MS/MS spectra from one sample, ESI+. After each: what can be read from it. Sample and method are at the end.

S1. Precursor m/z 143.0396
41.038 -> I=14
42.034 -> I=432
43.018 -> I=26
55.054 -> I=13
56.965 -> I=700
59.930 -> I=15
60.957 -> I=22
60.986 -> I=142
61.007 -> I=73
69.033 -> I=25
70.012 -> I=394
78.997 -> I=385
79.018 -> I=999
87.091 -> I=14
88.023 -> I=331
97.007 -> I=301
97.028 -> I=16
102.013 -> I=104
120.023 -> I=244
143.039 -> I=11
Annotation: Low-mass fragments fit 42.034 C2H4N+. Retention time: 833 s. Collision energy 35.

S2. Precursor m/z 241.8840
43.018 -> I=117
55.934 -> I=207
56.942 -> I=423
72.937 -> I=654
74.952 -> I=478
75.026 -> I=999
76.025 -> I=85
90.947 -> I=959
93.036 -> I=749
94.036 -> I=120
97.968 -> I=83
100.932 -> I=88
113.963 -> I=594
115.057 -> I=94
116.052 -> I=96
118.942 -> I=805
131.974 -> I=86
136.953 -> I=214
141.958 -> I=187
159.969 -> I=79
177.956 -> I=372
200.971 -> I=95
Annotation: Likely inorganic or metal-containing ion. Retention time: 831 s. Collision energy 35.

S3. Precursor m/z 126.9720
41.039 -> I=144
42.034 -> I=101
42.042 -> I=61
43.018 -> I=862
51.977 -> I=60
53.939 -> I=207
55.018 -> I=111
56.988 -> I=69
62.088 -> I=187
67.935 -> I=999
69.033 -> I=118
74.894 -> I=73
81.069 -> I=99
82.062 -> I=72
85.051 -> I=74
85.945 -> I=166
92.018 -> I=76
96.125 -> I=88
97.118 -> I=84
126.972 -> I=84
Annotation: No confident match or formula. Retention time: 836 s. Collision energy 35.

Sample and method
Sample origin: Homo sapiens
Instrument: Thermo Orbitrap Fusion Lumos Tribrid
Study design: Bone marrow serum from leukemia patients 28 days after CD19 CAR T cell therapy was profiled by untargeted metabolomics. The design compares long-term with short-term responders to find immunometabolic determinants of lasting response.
Sample metadata: clinical group: leukemia, short-term responder to CD19 CAR T therapy; treatment: CD19 CAR T cell therapy; material: bone marrow serum; method: reversed-phase positive; time: day 28 after CAR T infusion
Data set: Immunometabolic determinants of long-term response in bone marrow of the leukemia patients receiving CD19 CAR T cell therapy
